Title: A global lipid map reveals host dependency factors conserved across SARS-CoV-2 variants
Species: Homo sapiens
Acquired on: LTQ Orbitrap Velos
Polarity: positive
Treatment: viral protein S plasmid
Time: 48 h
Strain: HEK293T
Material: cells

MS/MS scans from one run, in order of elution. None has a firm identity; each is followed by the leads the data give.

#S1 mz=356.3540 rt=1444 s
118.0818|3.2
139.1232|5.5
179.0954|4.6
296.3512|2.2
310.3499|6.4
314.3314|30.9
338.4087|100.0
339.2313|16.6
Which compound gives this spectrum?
Tentative composition C22H46NO2+. Much of the strong signal is not assigned to this ion.

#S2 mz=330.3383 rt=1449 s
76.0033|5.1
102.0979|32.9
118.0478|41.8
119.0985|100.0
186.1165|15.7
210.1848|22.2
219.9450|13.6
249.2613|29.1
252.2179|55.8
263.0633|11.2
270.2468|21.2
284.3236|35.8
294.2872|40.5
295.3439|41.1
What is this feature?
Tentative composition C20H44NO2+. Much of the strong signal is not assigned to this ion.

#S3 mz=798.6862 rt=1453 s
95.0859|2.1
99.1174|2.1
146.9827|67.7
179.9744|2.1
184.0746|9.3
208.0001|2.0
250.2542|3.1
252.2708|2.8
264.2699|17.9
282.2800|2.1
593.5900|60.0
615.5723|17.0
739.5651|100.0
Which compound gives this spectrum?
Tentative composition C47H92NO8+. This scan alone may not settle the call.

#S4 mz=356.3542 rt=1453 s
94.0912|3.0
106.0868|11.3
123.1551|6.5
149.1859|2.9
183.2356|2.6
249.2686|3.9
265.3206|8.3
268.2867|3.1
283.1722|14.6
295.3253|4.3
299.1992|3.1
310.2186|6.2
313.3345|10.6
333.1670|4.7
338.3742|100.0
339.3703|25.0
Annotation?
Tentative composition C22H46NO2+. Much of the strong signal is not assigned to this ion.

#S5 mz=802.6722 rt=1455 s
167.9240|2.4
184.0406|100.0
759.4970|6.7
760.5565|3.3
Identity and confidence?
Tentative composition C46H93NO7P+. This scan alone may not settle the call.

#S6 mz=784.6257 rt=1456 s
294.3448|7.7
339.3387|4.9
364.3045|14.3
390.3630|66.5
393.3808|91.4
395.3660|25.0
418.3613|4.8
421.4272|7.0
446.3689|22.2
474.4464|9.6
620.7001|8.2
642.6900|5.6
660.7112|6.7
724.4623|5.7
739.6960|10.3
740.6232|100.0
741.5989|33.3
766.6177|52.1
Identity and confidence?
Ion formula C45H87NO7P+; adduct and structure open. This scan alone may not settle the call.

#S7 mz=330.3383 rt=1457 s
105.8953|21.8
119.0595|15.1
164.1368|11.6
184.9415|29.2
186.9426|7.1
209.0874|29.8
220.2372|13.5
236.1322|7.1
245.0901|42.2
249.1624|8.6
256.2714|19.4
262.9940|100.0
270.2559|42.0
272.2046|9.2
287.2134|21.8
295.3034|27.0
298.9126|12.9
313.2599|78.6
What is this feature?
Tentative composition C20H44NO2+. Much of the strong signal is not assigned to this ion.

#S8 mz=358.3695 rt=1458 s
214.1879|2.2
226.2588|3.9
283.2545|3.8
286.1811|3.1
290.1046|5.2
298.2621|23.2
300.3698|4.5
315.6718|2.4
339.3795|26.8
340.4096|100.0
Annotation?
Tentative composition C22H48NO2+. This scan alone may not settle the call. Much of the strong signal is not assigned to this ion.

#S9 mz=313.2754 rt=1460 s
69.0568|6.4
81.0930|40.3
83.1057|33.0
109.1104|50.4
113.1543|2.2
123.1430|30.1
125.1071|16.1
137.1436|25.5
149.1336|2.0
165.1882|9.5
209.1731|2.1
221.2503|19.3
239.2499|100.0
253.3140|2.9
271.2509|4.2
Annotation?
Ion formula C19H37O3+; adduct and structure open. This scan alone may not settle the call. Much of the strong signal is not assigned to this ion.

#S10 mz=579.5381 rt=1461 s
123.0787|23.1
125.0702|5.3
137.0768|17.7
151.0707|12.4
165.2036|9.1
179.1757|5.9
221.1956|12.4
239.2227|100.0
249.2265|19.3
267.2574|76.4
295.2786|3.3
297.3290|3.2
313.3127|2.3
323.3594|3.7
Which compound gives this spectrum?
Ion formula C37H71O4+; adduct and structure open. This scan alone may not settle the call. Much of the strong signal is not assigned to this ion.

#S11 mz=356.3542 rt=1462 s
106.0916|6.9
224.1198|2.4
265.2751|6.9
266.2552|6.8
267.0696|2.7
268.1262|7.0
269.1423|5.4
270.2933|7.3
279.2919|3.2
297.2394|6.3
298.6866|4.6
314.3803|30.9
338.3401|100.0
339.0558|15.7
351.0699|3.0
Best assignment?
Tentative composition C22H46NO2+.

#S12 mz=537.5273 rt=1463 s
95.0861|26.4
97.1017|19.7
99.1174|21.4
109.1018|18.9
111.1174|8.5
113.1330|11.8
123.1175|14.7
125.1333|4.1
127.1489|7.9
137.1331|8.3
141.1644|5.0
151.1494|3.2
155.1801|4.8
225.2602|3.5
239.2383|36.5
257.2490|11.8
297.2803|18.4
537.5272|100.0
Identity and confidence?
Formula candidates: C35H69O3+ (97% of fragment height). If right, neutral C35H68O3, [M+H]+. Assuming C35H69O3+: fragments: 297.2803 C19H37O2+, 257.2490 C16H33O2+, 239.2383 C16H31O+, 155.1801 C11H23+, 151.1494 C11H19+, 141.1644 C10H21+, 137.1331 C10H17+, 127.1489 C9H19+, 125.1333 C9H17+, 123.1175 C9H15+, 113.1330 C8H17+, 111.1174 C8H15+, 109.1018 C8H13+, 99.1174 C7H15+, 97.1017 C7H13+, 95.0861 C7H11+.

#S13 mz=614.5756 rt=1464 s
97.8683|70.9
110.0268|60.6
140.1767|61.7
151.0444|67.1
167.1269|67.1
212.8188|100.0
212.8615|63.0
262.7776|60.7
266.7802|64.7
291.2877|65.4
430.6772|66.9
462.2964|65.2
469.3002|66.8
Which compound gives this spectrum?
Tentative composition C37H76NO5+. This scan alone may not settle the call.

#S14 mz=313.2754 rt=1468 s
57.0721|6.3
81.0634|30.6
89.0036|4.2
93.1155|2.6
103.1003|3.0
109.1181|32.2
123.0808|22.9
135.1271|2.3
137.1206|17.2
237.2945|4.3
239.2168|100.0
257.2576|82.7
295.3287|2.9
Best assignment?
Ion formula C19H37O3+; adduct and structure open. This scan alone may not settle the call. Much of the strong signal is not assigned to this ion.

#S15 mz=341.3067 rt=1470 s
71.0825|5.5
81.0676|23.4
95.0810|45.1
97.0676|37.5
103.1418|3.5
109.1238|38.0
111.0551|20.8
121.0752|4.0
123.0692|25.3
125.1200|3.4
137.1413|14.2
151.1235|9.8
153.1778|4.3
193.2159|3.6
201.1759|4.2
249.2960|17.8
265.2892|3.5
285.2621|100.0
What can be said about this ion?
Tentative composition C21H41O3+. This scan alone may not settle the call. Much of the strong signal is not assigned to this ion.
